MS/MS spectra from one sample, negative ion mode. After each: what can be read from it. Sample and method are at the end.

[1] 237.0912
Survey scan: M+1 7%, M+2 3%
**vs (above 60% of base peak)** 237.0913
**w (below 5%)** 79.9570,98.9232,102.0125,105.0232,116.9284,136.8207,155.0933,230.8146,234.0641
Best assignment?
C8H17N2O4S-; most likely C8H18N2O4S as [M-H]-. No structure assigned. RT 0.4 min.

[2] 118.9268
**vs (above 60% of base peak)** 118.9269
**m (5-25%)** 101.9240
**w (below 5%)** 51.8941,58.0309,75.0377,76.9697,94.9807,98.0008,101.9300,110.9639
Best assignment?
Likely inorganic or metal-containing ion. Estimated probability 0.80. RT 0.8 min.

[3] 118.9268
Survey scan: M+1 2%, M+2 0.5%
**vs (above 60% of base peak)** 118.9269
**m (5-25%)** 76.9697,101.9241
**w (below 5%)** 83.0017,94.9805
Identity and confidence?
Likely inorganic or metal-containing ion. Estimated probability 0.80. RT 0.4 min.

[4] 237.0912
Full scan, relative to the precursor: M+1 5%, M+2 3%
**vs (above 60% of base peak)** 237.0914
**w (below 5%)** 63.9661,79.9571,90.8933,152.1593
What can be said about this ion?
C8H17N2O4S-; most likely C8H18N2O4S as [M-H]-. No structure assigned. Estimated probability 0.76. RT 0.7 min.
Structure candidates for C8H18N2O4S [M-H]-, most likely first: 4-(2-Hydroxyethyl)-1-piperazineethanesulfonic acid, O=S(=O)(O)CCN1CCN(CCO)CC1 0.11 | CCNCCCC(=O)NCCS(=O)(=O)O (in silico) 0.08 | Valiltramiprosate, CC(C)C(N)C(=O)NCCCS(=O)(=O)O 0.07 | not listed 0.74

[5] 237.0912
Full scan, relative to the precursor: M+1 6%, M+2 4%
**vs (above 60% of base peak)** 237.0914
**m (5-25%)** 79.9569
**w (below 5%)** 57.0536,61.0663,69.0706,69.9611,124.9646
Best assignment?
Fragments: 69.0706 C5H9-, 61.0663 C3H9O-. Tentatively 4-(2-Hydroxyethyl)-1-piperazineethanesulfonic acid, O=S(=O)(O)CCN1CCN(CCO)CC1 or a related isomer (C8H18N2O4S, [M-H]-). Estimated probability 0.53. RT 0.5 min.
Structure candidates for C8H18N2O4S [M-H]-, most likely first: 4-(2-Hydroxyethyl)-1-piperazineethanesulfonic acid, O=S(=O)(O)CCN1CCN(CCO)CC1 0.49 | Valiltramiprosate, CC(C)C(N)C(=O)NCCCS(=O)(=O)O 0.06 | not listed 0.45

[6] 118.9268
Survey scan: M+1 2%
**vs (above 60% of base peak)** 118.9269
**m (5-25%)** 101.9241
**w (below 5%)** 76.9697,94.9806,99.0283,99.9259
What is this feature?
Likely inorganic or metal-containing ion. Estimated probability 0.80. RT 0.7 min.

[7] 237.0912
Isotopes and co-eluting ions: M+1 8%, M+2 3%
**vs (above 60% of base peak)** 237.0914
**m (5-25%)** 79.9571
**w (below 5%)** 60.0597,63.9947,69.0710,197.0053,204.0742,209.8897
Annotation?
C8H17N2O4S-; most likely C8H18N2O4S as [M-H]-. No structure assigned. Estimated probability 0.71. RT 0.8 min.
Structure candidates for C8H18N2O4S [M-H]-, most likely first: 4-(2-Hydroxyethyl)-1-piperazineethanesulfonic acid, O=S(=O)(O)CCN1CCN(CCO)CC1 0.49 | Valiltramiprosate, CC(C)C(N)C(=O)NCCCS(=O)(=O)O 0.03 | not listed 0.48

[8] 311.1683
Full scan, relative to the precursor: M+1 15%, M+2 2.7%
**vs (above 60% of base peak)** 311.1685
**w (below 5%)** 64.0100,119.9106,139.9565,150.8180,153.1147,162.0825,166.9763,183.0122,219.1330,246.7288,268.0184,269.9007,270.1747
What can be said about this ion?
Ion formula probably C17H27O3S-. This scan alone may not settle the call. RT 0.7 min.

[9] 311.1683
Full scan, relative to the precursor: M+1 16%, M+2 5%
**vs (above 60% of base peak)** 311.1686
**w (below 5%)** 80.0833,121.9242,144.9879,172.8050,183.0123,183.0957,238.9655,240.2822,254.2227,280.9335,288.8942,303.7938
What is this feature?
Ion formula probably C17H27O3S-. This scan alone may not settle the call. RT 0.3 min.

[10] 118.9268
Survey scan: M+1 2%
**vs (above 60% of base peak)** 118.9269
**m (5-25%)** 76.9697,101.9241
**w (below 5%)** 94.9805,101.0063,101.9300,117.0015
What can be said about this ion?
Likely inorganic or metal-containing ion. Estimated probability 0.80. RT 0.3 min.

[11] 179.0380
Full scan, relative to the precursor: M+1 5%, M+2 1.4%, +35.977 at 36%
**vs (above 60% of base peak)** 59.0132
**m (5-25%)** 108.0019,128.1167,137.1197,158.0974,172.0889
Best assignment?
By mass alone: 59.0132 C2H3O2-. RT 0.2 min.

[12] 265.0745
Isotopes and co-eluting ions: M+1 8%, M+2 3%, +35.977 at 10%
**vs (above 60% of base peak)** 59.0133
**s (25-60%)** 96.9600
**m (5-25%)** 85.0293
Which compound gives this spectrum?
C10H17O6S-; most likely C10H18O6S as [M-H]-. No structure assigned. This scan alone may not settle the call. Estimated probability 0.77. RT 0.3 min.

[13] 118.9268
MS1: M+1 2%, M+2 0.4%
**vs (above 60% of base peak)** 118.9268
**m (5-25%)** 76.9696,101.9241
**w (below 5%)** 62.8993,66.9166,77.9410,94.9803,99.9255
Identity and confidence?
Likely inorganic or metal-containing ion. Estimated probability 0.80. RT 0.6 min.

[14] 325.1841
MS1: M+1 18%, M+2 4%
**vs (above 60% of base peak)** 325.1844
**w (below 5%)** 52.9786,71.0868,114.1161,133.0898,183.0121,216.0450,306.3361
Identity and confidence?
Fragment formulas: 183.0121 C8H7O3S-, 71.0868 C5H11-. C18H29O3S-; most likely C18H30O3S as [M-H]-. No structure assigned. Class: Benzene and substituted derivatives. Estimated probability 0.70. RT 0.4 min.
Structure candidates for C18H30O3S [M-H]-, most likely first: Dodecylbenzenesulfonic acid, CCCCCCCCCCCCc1ccc(S(=O)(=O)O)cc1 0.30 | 2-dodecylbenzenesulfonic acid, CCCCCCCCCCCCc1ccccc1S(=O)(=O)O 0.05 | 4-dodecan-3-ylbenzenesulfonic acid, CCCCCCCCCC(CC)c1ccc(S(=O)(=O)O)cc1 0.05 | not listed 0.60

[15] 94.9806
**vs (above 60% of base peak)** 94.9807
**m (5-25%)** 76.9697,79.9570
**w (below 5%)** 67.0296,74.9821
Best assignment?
Precursor loses H2O to 76.9697. Tentatively Methanesulfonic acid, CS(=O)(=O)O (CH4O3S, [M-H]-). Estimated probability 0.67. RT 0.7 min.
Structure candidates for CH4O3S [M-H]-, most likely first: Methanesulfonic acid, CS(=O)(=O)O 0.67 | O=[SH](O)=CO 0.03 | not listed 0.30

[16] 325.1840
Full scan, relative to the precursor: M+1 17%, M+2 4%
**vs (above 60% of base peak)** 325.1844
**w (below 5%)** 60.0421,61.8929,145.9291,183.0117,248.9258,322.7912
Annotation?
Ion formula probably C18H29O3S-. RT 0.8 min.

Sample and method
Organism or sample type: Mus musculus
MS platform: Thermo Exactive Plus Orbitrap
Preparation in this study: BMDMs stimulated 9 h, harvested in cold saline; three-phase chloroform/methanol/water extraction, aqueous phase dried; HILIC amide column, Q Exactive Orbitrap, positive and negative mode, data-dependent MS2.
This injection: genotype: wild type; time: 9 h; treatment: cystine starvation plus LPS; material: bone marrow-derived macrophages; method: HILIC, negative mode
Project: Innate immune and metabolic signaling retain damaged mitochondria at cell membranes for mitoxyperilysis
